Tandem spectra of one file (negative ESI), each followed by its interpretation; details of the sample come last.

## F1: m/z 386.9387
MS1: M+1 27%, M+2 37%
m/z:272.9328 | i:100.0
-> Likely inorganic or metal-containing ion. This scan alone may not settle the call. (p = 0.78). Retention 615 s. Energy setting: 35.

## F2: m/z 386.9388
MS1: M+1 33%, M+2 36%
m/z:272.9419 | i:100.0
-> Likely inorganic or metal-containing ion. This scan alone may not settle the call. (p = 0.78). Retention 608 s. Energy setting: 35.

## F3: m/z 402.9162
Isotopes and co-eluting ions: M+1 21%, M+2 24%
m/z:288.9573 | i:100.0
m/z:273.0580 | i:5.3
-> Likely inorganic or metal-containing ion. This scan alone may not settle the call. (p = 0.78). Retention 617 s. Energy setting: 35.

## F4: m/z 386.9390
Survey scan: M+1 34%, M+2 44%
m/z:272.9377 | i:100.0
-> Likely inorganic or metal-containing ion. This scan alone may not settle the call. (p = 0.78). Retention 603 s. Energy setting: 35.

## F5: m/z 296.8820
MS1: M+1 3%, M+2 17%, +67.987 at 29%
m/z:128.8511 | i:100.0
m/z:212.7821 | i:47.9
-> Likely inorganic or metal-containing ion. This scan alone may not settle the call. (p = 0.78). Retention 637 s. Energy setting: 35.

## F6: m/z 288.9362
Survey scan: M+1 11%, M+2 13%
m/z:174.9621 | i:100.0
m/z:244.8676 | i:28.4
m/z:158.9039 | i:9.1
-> Likely inorganic or metal-containing ion. (p = 0.65). Retention 602 s. Energy setting: 35.

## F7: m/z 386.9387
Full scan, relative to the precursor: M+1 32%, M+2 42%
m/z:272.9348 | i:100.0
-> Likely inorganic or metal-containing ion. This scan alone may not settle the call. (p = 0.78). Retention 614 s. Energy setting: 35.

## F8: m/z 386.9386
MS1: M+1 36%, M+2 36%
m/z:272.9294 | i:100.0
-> Likely inorganic or metal-containing ion. This scan alone may not settle the call. (p = 0.78). Retention 618 s. Energy setting: 35.

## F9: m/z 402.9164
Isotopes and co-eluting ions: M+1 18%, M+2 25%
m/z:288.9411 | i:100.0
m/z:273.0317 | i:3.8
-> Likely inorganic or metal-containing ion. This scan alone may not settle the call. (p = 0.78). Retention 609 s. Energy setting: 35.

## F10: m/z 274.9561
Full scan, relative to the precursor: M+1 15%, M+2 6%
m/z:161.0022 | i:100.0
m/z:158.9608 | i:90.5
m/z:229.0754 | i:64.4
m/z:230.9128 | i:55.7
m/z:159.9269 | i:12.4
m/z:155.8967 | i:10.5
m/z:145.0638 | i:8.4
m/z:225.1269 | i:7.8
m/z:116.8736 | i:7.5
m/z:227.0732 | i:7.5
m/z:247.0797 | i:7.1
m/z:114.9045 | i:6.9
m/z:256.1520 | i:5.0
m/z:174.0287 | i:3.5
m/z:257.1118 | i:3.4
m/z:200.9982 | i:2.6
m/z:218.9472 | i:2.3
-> Likely inorganic or metal-containing ion. This scan alone may not settle the call. (p = 0.78). Retention 627 s. Energy setting: 35.

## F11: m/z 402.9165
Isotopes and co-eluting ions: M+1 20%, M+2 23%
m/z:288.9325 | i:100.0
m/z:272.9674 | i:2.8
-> Likely inorganic or metal-containing ion. This scan alone may not settle the call. (p = 0.78). Retention 603 s. Energy setting: 35.

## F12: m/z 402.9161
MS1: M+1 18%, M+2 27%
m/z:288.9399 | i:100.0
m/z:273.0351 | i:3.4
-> Likely inorganic or metal-containing ion. This scan alone may not settle the call. (p = 0.78). Retention 615 s. Energy setting: 35.

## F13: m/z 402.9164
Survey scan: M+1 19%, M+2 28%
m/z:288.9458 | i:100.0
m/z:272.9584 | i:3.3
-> Likely inorganic or metal-containing ion. This scan alone may not settle the call. (p = 0.78). Retention 608 s. Energy setting: 35.

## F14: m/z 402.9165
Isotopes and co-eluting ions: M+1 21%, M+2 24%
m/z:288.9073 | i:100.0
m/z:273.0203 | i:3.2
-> Likely inorganic or metal-containing ion. This scan alone may not settle the call. (p = 0.78). Retention 602 s. Energy setting: 35.

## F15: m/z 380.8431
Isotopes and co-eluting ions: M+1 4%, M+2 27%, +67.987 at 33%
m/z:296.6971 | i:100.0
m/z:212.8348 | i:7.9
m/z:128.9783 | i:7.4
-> Likely inorganic or metal-containing ion. This scan alone may not settle the call. (p = 0.78). Retention 635 s. Energy setting: 35.

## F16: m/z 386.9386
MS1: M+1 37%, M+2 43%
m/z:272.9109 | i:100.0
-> Likely inorganic or metal-containing ion. This scan alone may not settle the call. (p = 0.78). Retention 620 s. Energy setting: 35.

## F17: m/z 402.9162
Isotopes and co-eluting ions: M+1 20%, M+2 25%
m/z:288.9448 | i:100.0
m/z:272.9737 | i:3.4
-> Likely inorganic or metal-containing ion. This scan alone may not settle the call. (p = 0.78). Retention 613 s. Energy setting: 35.

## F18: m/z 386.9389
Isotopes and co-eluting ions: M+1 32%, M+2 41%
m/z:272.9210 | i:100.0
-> Likely inorganic or metal-containing ion. This scan alone may not settle the call. (p = 0.78). Retention 606 s. Energy setting: 35.

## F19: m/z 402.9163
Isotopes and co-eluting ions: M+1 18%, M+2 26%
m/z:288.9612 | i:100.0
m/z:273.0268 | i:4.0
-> Likely inorganic or metal-containing ion. This scan alone may not settle the call. (p = 0.78). Retention 611 s. Energy setting: 35.

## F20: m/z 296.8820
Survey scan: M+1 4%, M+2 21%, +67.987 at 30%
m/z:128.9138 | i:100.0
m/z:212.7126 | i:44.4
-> Likely inorganic or metal-containing ion. This scan alone may not settle the call. (p = 0.78). Retention 634 s. Energy setting: 35.

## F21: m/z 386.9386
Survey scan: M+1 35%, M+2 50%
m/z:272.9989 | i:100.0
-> Likely inorganic or metal-containing ion. This scan alone may not settle the call. (p = 0.78). Retention 623 s. Energy setting: 35.

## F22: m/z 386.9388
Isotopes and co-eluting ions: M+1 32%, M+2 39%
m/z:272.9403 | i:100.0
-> Likely inorganic or metal-containing ion. This scan alone may not settle the call. (p = 0.78). Retention 610 s. Energy setting: 35.

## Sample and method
Listed for the study as a whole: Petroselinum crispum, blank sample
Acquired on: LTQ-FT (Thermo Fisher Scientific)
Sample: organism: Petroselinum crispum; cultivar: Paramount; tissue: shoot; treatment: cultivation shelf grown
Title: LC-MS analysis of parsley
Accession: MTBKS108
